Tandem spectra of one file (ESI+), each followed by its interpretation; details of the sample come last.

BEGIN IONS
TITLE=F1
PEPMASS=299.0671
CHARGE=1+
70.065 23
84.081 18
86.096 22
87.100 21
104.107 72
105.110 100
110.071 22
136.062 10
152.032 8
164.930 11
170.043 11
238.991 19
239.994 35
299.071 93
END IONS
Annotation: Losses from the precursor: C3H9N to 239.994. Small ions: 136.062 C5H6N5+, 110.071 C5H8N3+, 86.096 C5H12N+, 84.081 C5H10N+, 70.065 C4H8N+. Often a marker: 110.071 (histidine immonium), 86.096 (leucine or isoleucine immonium), 84.081 (lysine or pipecolate immonium); isomers are possible. It comes off at 18 s.

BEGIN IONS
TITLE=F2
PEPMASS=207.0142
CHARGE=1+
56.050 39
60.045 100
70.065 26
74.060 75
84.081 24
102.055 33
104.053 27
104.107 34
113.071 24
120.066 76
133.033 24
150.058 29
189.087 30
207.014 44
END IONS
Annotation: Not annotated. It comes off at 19 s.

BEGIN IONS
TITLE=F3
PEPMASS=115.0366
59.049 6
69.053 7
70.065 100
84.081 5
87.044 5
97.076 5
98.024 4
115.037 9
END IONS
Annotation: Small ions: 59.049 C3H7O+. It comes off at 19 s.

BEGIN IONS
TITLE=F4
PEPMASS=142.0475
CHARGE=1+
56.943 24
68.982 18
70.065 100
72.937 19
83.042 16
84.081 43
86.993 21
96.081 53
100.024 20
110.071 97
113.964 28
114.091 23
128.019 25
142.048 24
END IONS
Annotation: Best ion formula, uncertain: C4H9NNaO3+. This scan alone may not settle the call. Some main peaks are unassigned, so the spectrum may be mixed. It comes off at 19 s.

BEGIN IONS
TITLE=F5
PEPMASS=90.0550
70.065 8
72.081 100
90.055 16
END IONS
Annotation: Composition C3H8NO2+; not identified further. Some main peaks are unassigned, so the spectrum may be mixed. It comes off at 21 s.

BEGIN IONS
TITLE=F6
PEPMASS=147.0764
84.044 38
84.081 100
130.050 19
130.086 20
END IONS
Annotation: Composition C5H11N2O3+; not identified further. It comes off at 21 s.

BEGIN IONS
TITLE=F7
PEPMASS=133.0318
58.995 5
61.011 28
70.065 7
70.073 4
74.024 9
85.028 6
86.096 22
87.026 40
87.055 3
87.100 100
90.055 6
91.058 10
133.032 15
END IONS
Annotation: Losses from the precursor: CH2O2 to 87.026. Small ions: 85.028 C4H5O2+. It comes off at 22 s.

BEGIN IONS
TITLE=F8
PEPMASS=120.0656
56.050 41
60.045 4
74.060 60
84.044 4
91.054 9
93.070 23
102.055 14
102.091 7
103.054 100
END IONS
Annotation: C4H10NO3+; most likely C4H9NO3 as [M+H]+. No structure assigned. It comes off at 22 s.

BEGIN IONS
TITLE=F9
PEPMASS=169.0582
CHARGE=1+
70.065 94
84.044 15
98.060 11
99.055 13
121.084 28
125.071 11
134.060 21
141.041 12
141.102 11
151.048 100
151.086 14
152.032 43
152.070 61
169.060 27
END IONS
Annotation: Tentatively Glutamine, NC(=O)CCC(N)C(=O)O (C5H10N2O3, [M+Na]+). It comes off at 23 s.
Candidates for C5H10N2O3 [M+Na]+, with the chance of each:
- Glutamine, NC(=O)CCC(N)C(=O)O, p=0.53
- Isoglutamine, NC(=O)C(N)CCC(=O)O, p=0.05
- none of these, p=0.42
Peaks:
- 70.065: C4H8N+ loss of CH2NNaO3
- 84.044: C4H6NO+ loss of CH4NNaO2
- 98.060: C5H8NO+ loss of H2NNaO2
- 99.055: C4H7N2O+ loss of CH3NaO2
- 151.048: C5H8N2NaO2+ loss of H2O
- 152.032: C5H7NNaO3+ loss of NH3
- 169.060: C5H10N2NaO3+ precursor

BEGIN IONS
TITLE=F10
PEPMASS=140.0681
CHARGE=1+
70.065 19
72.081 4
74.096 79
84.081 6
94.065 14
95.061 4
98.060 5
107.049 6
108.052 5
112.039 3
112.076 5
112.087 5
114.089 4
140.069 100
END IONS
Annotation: Best ion formula, uncertain: C5H11NNaO2+. It comes off at 23 s.

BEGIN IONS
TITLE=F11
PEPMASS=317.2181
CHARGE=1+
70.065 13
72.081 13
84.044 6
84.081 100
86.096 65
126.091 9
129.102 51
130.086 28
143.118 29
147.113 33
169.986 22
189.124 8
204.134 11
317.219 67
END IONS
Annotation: [M+H]+ of C14H28N4O4; a weak lead is isoleucylglycyllysine, CCC(C)C(N)C(=O)NCC(=O)NC(CCCCN)C(=O)O or something close to it. It comes off at 24 s.
Candidates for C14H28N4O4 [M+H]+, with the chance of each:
- leucylglycyllysine, CC(C)CC(N)C(=O)NCC(=O)NC(CCCCN)C(=O)O, p=0.09
- isoleucylglycyllysine, CCC(C)C(N)C(=O)NCC(=O)NC(CCCCN)C(=O)O, p=0.07
- glycylisoleucyllysine, CCC(C)C(NC(=O)CN)C(=O)NC(CCCCN)C(=O)O, p=0.04
- none of these, p=0.80
Peaks:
- 70.065: C4H8N+
- 72.081: C4H10N+
- 84.044: C4H6NO+
- 84.081: C5H10N+
- 86.096: C5H12N+
- 126.091: C7H12NO+ loss of C7H17N3O3
- 129.102: C6H13N2O+ loss of C8H16N2O3
- 130.086: C6H12NO2+ loss of C8H17N3O2
- 143.118: C7H15N2O+ loss of C7H14N2O3
- 147.113: C6H15N2O2+ loss of C8H14N2O2
- 189.124: C8H17N2O3+ loss of C6H12N2O
- 204.134: C8H18N3O3+ loss of C6H11NO
- 317.219: C14H29N4O4+ precursor

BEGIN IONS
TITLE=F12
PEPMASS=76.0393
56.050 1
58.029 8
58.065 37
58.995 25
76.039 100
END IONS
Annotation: C2H6NO2+; most likely C2H5NO2 as [M+H]+. No structure assigned. It comes off at 24 s.

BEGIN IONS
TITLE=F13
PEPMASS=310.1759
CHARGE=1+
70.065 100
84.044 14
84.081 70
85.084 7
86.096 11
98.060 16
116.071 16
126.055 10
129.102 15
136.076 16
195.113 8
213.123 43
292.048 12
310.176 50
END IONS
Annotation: [M+H]+ of C15H23N3O4; a weak lead is Pro-Pro-Pro, O=C(O)C1CCCN1C(=O)C1CCCN1C(=O)C1CCCN1 or something close to it. It comes off at 25 s.
Candidates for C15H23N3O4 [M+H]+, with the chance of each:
- Pro-Pro-Pro, O=C(O)C1CCCN1C(=O)C1CCCN1C(=O)C1CCCN1, p=0.69
- none of these, p=0.31
Peaks:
- 70.065: C4H8N+
- 84.044: C4H6NO+
- 84.081: C5H10N+
- 86.096: C5H12N+
- 98.060: C5H8NO+
- 116.071: C5H10NO2+ loss of C10H14N2O2
- 126.055: C6H8NO2+ loss of C9H16N2O2
- 129.102: C6H13N2O+ loss of C9H11NO3
- 136.076: C8H10NO+ loss of C7H14N2O3
- 195.113: C10H15N2O2+ loss of C5H9NO2
- 213.123: C10H17N2O3+ loss of C5H7NO
- 310.176: C15H24N3O4+ precursor

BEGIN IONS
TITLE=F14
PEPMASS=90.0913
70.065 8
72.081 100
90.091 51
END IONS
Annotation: [M+H]+ of C4H11NO; a weak lead is Dimethylethanolamine, CN(C)CCO or something close to it. It comes off at 25 s.
Candidates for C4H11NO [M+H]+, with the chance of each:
- Dimethylethanolamine, CN(C)CCO, p=0.45
- none of these, p=0.55
Peaks:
- 72.081: C4H10N+ loss of H2O
- 90.091: C4H12NO+ precursor

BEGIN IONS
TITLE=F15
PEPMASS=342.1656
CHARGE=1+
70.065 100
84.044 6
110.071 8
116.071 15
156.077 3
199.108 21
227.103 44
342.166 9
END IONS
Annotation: Likely Pro-Glu-Pro, O=C(O)CCC(NC(=O)C1CCCN1)C(=O)N1CCCC1C(=O)O or a close isomer (C15H23N3O6, [M+H]+). It comes off at 25 s.
Candidates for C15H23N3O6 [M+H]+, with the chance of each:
- Pro-Glu-Pro, O=C(O)CCC(NC(=O)C1CCCN1)C(=O)N1CCCC1C(=O)O, p=0.73
- none of these, p=0.27
Peaks:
- 70.065: C4H8N+
- 84.044: C4H6NO+
- 110.071: C5H8N3+
- 116.071: C5H10NO2+
- 199.108: C9H15N2O3+ loss of C6H9NO3
- 227.103: C10H15N2O4+ loss of C5H9NO2
- 342.166: C15H24N3O6+ precursor

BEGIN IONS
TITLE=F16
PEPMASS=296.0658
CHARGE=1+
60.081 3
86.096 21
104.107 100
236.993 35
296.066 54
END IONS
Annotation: [M+K]+ of C8H20NO6P, probably Glycero-3-phosphocholine, C[N+](C)(C)CCOP(=O)([O-])OCC(O)CO. Likely class: Glycerophospholipids. It comes off at 26 s.
Candidates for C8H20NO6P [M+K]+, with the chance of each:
- Glycero-3-phosphocholine, C[N+](C)(C)CCOP(=O)([O-])OCC(O)CO, p=0.87
- none of these, p=0.13
Peaks:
- 86.096: C5H12N+
- 104.107: C5H14NO+ choline
- 236.993: C5H11KO6P+ (*CCOP(=O)([O-])OCC(O)CO)
- 296.066: C8H20KNO6P+ precursor

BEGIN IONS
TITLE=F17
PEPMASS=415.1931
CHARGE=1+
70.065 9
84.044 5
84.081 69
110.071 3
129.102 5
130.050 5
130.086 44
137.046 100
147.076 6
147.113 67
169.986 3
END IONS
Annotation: Ranked ion formulas (unconfirmed): C16H27N6O7+, score 0.50. If right, neutral C16H26N6O7, [M+H]+. If C16H27N6O7+: fragment formulas: 147.113 C6H15N2O2+, 147.076 C5H11N2O3+, 137.046 C5H5N4O+, 130.086 C6H12NO2+, 130.050 C5H8NO3+, 129.102 C6H13N2O+, 84.081 C5H10N+, 84.044 C4H6NO+, 70.065 C4H8N+. It comes off at 26 s.

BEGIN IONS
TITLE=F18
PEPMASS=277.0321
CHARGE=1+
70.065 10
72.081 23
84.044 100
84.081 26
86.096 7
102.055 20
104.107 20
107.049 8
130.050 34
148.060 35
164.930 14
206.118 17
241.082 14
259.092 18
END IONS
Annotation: Likely inorganic or metal-containing ion. This scan alone may not settle the call. It comes off at 26 s.

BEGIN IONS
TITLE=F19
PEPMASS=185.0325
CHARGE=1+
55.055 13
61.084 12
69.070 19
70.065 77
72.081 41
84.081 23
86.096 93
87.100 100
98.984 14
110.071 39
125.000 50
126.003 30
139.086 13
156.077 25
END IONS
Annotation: Best ion formula, uncertain: C5H10KN2O3+. It comes off at 27 s.

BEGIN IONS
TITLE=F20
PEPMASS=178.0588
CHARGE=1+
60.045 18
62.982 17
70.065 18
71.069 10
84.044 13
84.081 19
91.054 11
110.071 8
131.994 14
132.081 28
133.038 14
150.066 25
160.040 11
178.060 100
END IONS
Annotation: Losses from the precursor: CH3NO to 133.038. Small ions: 110.071 C5H8N3+, 84.044 C4H6NO+, 70.065 C4H8N+, 60.045 C2H6NO+. Often a marker: 110.071 (histidine immonium), 84.044 (glutamate or glutamine fragment), 70.065 (proline immonium); isomers are possible. It comes off at 28 s.

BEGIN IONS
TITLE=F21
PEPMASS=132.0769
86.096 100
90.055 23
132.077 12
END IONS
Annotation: Composition C4H10N3O2+; not identified further. Some main peaks are unassigned, so the spectrum may be mixed. It comes off at 28 s.

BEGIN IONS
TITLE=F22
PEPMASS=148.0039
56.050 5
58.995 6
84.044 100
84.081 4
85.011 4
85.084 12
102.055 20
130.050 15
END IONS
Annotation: Composition C2H7NNaO3S+; not identified further. Another ion of the same compound would help confirm this. Some main peaks are unassigned, so the spectrum may be mixed. It comes off at 28 s.

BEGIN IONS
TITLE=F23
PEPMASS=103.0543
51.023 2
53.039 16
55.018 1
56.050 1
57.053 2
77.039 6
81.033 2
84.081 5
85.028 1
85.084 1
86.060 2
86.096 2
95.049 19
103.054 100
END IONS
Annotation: Small ions: 77.039 C6H5+, 51.023 C4H3+. It comes off at 29 s.

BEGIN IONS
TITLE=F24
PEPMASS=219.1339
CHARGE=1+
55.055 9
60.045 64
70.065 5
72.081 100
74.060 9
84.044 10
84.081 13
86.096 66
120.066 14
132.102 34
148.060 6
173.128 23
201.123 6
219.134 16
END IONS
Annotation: C9H19N2O4+; most likely C9H18N2O4 as [M+H]+. No structure assigned. Likely class: Carboxylic acids and derivatives. It comes off at 29 s.
Candidates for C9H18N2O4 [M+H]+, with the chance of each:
- Serylleucine, CC(C)CC(NC(=O)C(N)CO)C(=O)O, p=0.30
- Ser-Ile, CCC(C)C(NC(=O)C(N)CO)C(=O)O, p=0.13
- none of these, p=0.57
Peaks:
- 55.055: C4H7+ loss of C5H12N2O4
- 60.045: C2H6NO+ loss of C7H13NO3
- 70.065: C4H8N+ loss of C5H11NO4
- 72.081: C4H10N+ loss of C5H9NO4
- 74.060: C3H8NO+ loss of C6H11NO3
- 84.044: C4H6NO+ loss of C5H13NO3
- 84.081: C5H10N+ loss of C4H9NO4
- 86.096: C5H12N+ loss of C4H7NO4
- 120.066: C4H10NO3+ loss of C5H9NO
- 132.102: C6H14NO2+ loss of C3H5NO2
- 148.060: C5H10NO4+ loss of C4H9N
- 173.128: C8H17N2O2+ loss of CH2O2
- 201.123: C9H17N2O3+ loss of H2O
- 219.134: C9H19N2O4+ precursor

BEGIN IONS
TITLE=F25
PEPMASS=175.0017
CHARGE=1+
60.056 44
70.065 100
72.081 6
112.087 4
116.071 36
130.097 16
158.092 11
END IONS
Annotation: Unassigned. It comes off at 30 s.

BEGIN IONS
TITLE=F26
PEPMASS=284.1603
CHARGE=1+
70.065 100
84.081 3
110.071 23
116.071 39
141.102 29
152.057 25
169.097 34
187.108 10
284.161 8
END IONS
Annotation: [M+H]+ of C13H21N3O4; a weak lead is Pro-Ala-Pro, CC(NC(=O)C1CCCN1)C(=O)N1CCCC1C(=O)O or something close to it. It comes off at 30 s.
Candidates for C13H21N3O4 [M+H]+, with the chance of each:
- Pro-Ala-Pro, CC(NC(=O)C1CCCN1)C(=O)N1CCCC1C(=O)O, p=0.65
- none of these, p=0.35
Peaks:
- 70.065: C4H8N+
- 110.071: C5H8N3+ loss of C8H14O4
- 116.071: C5H10NO2+ loss of C8H12N2O2
- 141.102: C7H13N2O+ loss of C6H9NO3
- 169.097: C8H13N2O2+ loss of C5H9NO2
- 187.108: C8H15N2O3+ loss of C5H7NO
- 284.161: C13H22N3O4+ precursor

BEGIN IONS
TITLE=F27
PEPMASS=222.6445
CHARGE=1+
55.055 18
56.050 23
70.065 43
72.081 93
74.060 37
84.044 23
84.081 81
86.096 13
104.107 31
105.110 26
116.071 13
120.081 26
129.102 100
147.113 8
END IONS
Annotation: No confident match or formula. It comes off at 30 s.

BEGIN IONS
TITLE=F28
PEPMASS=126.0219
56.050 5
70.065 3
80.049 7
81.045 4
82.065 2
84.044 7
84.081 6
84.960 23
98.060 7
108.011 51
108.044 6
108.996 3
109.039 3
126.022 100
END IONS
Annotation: Taurine, NCCS(=O)(=O)O; C2H7NO3S, [M+H]+. No standard was run. It comes off at 31 s.

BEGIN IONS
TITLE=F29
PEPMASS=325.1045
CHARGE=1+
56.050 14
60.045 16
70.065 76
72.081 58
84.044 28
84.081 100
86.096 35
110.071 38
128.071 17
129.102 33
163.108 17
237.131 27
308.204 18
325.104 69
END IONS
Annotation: Ranked ion formulas (unconfirmed): C15H13N6O3+, score 0.33. Small ions: 129.102 C6H13N2O+, 128.071 C6H10NO2+, 110.071 C5H8N3+, 86.096 C5H12N+, 84.081 C5H10N+, 84.044 C4H6NO+, 72.081 C4H10N+, 70.065 C4H8N+, 60.045 C2H6NO+, 56.050 C3H6N+. Often a marker: 110.071 (histidine immonium), 86.096 (leucine or isoleucine immonium), 84.081 (lysine or pipecolate immonium); isomers are possible. It comes off at 32 s.

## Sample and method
Organism: Mus musculus
MS platform: Q Exactive
Study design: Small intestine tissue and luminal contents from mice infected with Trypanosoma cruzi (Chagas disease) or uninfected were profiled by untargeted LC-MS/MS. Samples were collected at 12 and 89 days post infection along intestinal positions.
Distance from anus: 35 cm
Method: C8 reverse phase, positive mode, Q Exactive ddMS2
Health: Chagas disease
Material: small intestine tissue
Setting: jejunum
Treatment: Trypanosoma cruzi infection
Time: 12 days post infection
Study: Mice GIMap Small-Intestine Positive
